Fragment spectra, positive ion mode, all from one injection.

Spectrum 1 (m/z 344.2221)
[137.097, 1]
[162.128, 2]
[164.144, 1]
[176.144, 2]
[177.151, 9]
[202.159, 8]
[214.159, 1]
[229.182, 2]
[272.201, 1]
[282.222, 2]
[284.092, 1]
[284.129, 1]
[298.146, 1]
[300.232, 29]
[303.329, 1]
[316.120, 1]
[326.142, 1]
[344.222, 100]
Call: C21H30NO3+; most likely C21H29NO3 as [M+H]+. No structure assigned. Class: Pyridines and derivatives. RT 6.9 min.
Assigned peaks: 162.128 C11H16N+ | 176.144 C12H18N+ | 177.151 C12H19N+• | 202.159 C14H20N+ | 214.159 C15H20N+ | 282.222 C20H28N+ (loss of CH2O3) | 300.232 C20H30NO+ (loss of CO2) | 344.222 C21H30NO3+ precursor
Chance of each structure for C21H29NO3 [M+H]+: CCc1cc(CCC2(C3CCCC3)CC(=O)CC(=O)O2)cc(CC)n1, p=0.30 | none of these, p=0.70

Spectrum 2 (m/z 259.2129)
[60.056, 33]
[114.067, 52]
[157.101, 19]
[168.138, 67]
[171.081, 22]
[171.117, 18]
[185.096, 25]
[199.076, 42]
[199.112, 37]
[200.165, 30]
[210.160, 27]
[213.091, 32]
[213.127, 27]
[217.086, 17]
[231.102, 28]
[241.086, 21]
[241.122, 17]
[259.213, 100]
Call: Fragments with one fitting formula: 168.138 C10H18NO+, 114.067 C4H8N3O+. No formula scored well. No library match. RT 7.0 min.

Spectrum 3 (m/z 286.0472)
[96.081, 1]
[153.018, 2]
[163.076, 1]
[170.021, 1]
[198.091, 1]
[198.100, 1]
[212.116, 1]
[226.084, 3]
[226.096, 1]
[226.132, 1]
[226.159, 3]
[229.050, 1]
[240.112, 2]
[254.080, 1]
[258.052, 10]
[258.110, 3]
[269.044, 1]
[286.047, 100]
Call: Losses from the precursor: CO to 258.052. Fragments with one fitting formula: 96.081 C6H10N+. No formula scored well. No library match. RT 7.0 min.

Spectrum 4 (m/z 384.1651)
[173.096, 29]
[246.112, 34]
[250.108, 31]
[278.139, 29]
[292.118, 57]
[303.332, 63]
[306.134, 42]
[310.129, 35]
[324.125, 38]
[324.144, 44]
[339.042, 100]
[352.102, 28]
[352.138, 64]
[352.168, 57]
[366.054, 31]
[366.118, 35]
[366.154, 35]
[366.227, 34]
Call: Best ion formula, uncertain: C18H26NO8+. This scan alone may not settle the call. RT 7.0 min.

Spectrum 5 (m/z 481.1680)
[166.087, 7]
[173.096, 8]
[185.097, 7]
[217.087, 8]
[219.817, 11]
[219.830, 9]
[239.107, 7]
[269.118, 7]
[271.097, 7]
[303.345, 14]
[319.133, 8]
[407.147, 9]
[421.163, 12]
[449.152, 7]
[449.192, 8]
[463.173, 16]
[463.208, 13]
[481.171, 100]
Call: Best ion formula, uncertain: C21H30NaO11+. Another ion of the same compound would help confirm this. RT 7.0 min.

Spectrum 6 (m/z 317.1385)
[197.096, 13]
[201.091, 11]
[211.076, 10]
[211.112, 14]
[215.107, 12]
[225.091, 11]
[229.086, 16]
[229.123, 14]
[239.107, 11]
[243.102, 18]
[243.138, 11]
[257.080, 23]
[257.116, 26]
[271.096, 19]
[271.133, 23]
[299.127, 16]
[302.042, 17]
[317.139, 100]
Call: Ion formula C18H21O5+; adduct and structure open. RT 7.0 min.
Assigned peaks: 197.096 C14H13O+ | 201.091 C13H13O2+ | 211.076 C14H11O2+ | 211.112 C15H15O+ | 215.107 C14H15O2+ | 225.091 C15H13O2+ (loss of C3H8O3) | 229.086 C14H13O3+ (loss of C4H8O2) | 229.123 C15H17O2+ (loss of C3H4O3) | 239.107 C16H15O2+ (loss of C2H6O3) | 243.102 C15H15O3+ (loss of C3H6O2) | 243.138 C16H19O2+ (loss of C2H2O3) | 317.139 C18H21O5+ precursor

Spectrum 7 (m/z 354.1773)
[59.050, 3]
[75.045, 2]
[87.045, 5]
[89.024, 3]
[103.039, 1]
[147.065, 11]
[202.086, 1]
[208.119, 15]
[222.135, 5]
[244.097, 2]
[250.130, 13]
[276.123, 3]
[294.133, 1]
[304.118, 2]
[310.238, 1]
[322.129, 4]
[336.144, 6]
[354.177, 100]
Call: Best ion formula, uncertain: C15H24N5O5+. RT 7.0 min.
Assigned peaks: 59.050 C3H7O+ | 75.045 C3H7O2+ | 87.045 C4H7O2+ | 89.024 C3H5O3+ | 103.039 C4H7O3+ | 147.065 C6H11O4+ | 202.086 C12H12NO2+ | 208.119 C9H14N5O+ | 222.135 C10H16N5O+ | 250.130 C11H16N5O2+ | 304.118 C14H16N4O4+• | 322.129 C14H18N4O5+• | 336.144 C15H20N4O5+• | 354.177 C15H24N5O5+ precursor

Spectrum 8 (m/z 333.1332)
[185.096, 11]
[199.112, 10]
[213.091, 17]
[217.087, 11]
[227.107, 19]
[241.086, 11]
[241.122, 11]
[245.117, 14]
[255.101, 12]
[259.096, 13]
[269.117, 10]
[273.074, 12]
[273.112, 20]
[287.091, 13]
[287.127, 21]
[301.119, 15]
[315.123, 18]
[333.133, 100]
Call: Ion formula C18H21O6+; adduct and structure open. RT 7.0 min.
Assigned peaks: 185.096 C13H13O+ | 199.112 C14H15O+ | 213.091 C14H13O2+ | 217.087 C13H13O3+ | 227.107 C15H15O2+ | 241.086 C15H13O3+ (loss of C3H8O3) | 241.122 C16H17O2+ (loss of C2H4O4) | 245.117 C15H17O3+ (loss of C3H4O3) | 259.096 C15H15O4+ (loss of C3H6O2) | 269.117 C17H17O3+ (loss of CH2O2 + H2O) | 315.123 C18H19O5+ (loss of H2O) | 333.133 C18H21O6+ precursor

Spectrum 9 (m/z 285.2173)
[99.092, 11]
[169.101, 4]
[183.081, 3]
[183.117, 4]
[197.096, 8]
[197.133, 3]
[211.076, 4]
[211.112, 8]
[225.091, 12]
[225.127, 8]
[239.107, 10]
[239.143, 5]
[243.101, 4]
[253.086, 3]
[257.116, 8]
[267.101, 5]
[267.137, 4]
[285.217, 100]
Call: Fragments with one fitting formula: 99.092 C5H11N2+. No formula scored well. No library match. RT 7.1 min.

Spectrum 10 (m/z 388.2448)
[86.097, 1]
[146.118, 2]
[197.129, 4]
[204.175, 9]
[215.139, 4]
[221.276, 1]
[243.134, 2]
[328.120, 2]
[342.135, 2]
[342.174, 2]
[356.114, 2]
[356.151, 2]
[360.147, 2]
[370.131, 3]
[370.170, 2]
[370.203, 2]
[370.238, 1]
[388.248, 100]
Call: Fragments with one fitting formula: 146.118 C7H16NO2+, 86.097 C5H12N+. No formula scored well. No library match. RT 7.1 min.

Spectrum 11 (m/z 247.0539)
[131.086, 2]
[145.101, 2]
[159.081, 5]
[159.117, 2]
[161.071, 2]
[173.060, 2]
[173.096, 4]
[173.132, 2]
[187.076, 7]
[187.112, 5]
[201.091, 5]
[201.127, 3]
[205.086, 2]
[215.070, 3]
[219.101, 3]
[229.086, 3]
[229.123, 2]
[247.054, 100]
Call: Fragments with one fitting formula: 161.071 C9H9N2O+, 159.081 C11H11O+, 131.086 C10H11+. No formula scored well. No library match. RT 7.1 min.

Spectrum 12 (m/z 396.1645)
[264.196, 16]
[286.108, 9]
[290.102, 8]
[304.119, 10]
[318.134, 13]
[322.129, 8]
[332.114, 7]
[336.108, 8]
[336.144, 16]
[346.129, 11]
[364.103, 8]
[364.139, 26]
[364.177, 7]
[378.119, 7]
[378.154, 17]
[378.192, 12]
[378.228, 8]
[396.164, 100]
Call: Losses from the precursor: H2O to 378.154, CH4O to 364.139, C2H4O2 to 336.144. No formula scored well. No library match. RT 7.1 min.

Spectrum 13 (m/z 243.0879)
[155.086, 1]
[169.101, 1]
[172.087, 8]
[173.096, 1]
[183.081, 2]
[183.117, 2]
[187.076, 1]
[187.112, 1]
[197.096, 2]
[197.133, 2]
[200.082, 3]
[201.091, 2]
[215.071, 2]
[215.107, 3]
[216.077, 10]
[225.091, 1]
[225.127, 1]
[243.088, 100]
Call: Tentatively lumichrome, Cc1cc2nc3[nH]c(=O)[nH]c(=O)c3nc2cc1C (C12H10N4O2, [M+H]+). RT 7.1 min.
Assigned peaks: 172.087 C10H10N3+ (loss of C2HNO2) | 183.081 C11H9N3+• | 200.082 C11H10N3O+ (loss of HNCO) | 201.091 C11H11N3O+• | 216.077 C11H10N3O2+ (loss of HCN) | 243.088 C12H11N4O2+ precursor
Chance of each structure for C12H10N4O2 [M+H]+: lumichrome, Cc1cc2nc3[nH]c(=O)[nH]c(=O)c3nc2cc1C, p=0.66 | 8,9-dimethyl-1H-pyrimido[5,4-c]cinnoline-2,4-dione, Cc1cc2nnc3c(=O)[nH]c(=O)[nH]c3c2cc1C, p=0.07 | none of these, p=0.27

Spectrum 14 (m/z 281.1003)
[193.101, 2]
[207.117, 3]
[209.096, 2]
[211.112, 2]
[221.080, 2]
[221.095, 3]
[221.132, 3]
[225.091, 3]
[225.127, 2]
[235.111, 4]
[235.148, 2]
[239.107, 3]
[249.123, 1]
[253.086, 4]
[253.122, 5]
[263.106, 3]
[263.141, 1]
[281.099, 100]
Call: Losses from the precursor: C2H4O2 to 221.080. No formula scored well. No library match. RT 7.1 min.

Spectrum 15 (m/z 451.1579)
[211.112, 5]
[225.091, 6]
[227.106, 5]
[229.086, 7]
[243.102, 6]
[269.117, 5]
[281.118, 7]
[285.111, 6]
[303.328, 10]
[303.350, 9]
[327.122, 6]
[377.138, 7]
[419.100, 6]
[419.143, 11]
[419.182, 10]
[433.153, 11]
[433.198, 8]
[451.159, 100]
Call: Best ion formula, uncertain: C20H28NaO10+. This scan alone may not settle the call. RT 7.1 min.

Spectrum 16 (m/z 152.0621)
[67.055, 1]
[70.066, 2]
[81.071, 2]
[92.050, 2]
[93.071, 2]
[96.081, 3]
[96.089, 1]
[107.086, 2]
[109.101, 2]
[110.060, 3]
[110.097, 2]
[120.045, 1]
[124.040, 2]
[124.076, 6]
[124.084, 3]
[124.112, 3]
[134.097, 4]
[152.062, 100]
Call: No formula scored well. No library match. RT 7.1 min.

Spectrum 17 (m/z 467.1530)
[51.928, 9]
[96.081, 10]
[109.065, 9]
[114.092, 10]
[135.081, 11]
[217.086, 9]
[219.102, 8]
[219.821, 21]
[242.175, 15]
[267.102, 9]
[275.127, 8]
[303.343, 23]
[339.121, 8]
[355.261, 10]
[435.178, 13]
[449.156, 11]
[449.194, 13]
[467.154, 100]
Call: Fragments with one fitting formula: 135.081 C9H11O+, 114.092 C6H12NO+, 109.065 C7H9O+, 96.081 C6H10N+. No formula scored well. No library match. RT 7.2 min.

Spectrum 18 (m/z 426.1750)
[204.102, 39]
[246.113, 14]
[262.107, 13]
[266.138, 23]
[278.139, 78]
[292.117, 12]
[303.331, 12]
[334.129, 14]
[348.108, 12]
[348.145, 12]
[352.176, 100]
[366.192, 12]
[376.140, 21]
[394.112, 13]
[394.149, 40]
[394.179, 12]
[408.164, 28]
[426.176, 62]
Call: Losses from the precursor: CH4O to 394.149, C2H2O3 to 352.176, C6H12O6 to 246.113. No formula scored well. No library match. RT 7.2 min.

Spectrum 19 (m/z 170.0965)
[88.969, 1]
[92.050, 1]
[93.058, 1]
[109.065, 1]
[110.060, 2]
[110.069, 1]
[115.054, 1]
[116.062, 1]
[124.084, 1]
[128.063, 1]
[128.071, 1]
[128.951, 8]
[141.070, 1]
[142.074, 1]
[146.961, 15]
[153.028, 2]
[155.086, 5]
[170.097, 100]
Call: Best ion formula, uncertain: C12H12N+. This scan alone may not settle the call. RT 7.2 min.

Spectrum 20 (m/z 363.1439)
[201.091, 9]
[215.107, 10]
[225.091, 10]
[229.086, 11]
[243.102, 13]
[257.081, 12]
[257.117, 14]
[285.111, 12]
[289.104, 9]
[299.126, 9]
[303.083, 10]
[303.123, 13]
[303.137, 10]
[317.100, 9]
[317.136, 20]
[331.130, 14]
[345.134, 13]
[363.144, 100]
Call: C19H23O7+; most likely C19H22O7 as [M+H]+. No structure assigned. RT 7.2 min.
Assigned peaks: 201.091 C13H13O2+ | 215.107 C14H15O2+ | 225.091 C15H13O2+ | 229.086 C14H13O3+ | 243.102 C15H15O3+ | 257.081 C15H13O4+ | 303.123 C17H19O5+ (loss of C2H4O2) | 345.134 C19H21O6+ (loss of H2O) | 363.144 C19H23O7+ precursor
Chance of each structure for C19H22O7 [M+H]+: Nagilactone C, CC(C)c1oc(=O)cc2c1C(O)C1OC(=O)C3(C)C(O)C4OC4C2(C)C13, p=0.14 | none of these, p=0.86

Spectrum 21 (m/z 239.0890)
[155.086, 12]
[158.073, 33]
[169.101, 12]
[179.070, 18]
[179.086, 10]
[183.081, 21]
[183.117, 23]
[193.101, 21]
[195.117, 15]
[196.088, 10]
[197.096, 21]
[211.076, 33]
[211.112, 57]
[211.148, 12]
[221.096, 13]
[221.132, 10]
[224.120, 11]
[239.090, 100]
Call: Fragments with one fitting formula: 155.086 C12H11+. No formula scored well. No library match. RT 7.2 min.

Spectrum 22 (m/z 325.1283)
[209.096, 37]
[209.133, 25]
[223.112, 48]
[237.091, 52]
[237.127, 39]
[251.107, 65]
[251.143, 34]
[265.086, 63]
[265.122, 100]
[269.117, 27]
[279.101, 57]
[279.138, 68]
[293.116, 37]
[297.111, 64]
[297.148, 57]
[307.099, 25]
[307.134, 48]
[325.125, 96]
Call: Best ion formula, uncertain: C16H21O7+. The call may need more than this one scan. RT 7.2 min.

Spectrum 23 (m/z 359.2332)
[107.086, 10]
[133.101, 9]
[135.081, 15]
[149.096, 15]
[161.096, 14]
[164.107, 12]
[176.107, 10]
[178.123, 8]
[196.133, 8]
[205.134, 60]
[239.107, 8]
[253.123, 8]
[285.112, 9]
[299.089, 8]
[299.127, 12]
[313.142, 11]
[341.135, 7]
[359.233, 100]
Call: Fragments with one fitting formula: 164.107 C10H14NO+, 161.096 C11H13O+, 149.096 C10H13O+, 135.081 C9H11O+, 133.101 C10H13+, 107.086 C8H11+. Candidate ion formulas, none certain: C21H31N2O3+, score 0.43. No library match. RT 7.3 min.

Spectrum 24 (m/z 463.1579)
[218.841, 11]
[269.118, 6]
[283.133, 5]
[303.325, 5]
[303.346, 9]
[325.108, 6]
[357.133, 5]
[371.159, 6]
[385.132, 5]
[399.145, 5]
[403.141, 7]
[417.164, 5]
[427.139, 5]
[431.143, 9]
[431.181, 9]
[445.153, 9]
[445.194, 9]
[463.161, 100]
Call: C21H28NaO10+; most likely C21H28O10 as [M+Na]+. No structure assigned. RT 7.3 min.

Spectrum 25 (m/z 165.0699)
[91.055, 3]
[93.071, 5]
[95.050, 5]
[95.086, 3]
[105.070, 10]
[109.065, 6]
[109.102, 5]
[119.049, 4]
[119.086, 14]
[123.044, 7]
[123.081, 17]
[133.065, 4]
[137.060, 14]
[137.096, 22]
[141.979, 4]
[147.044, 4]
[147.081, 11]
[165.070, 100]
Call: Fragments with one fitting formula: 91.055 C7H7+. No formula scored well. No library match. RT 7.3 min.

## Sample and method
Listed for the study as a whole: Synechococcus, environmental samples
MS platform: Orbitrap QExactive HF
Preparation in this study: Solid-phase extracted DOM and algal extracts, reversed-phase LC, Orbitrap Q Exactive HF, positive mode MS2.
Material: mixture of algal extract and marine DOM
Dataset: DOM Interlab-LCMS 2021 - lab15
Keywords: DOM, Interlab Study
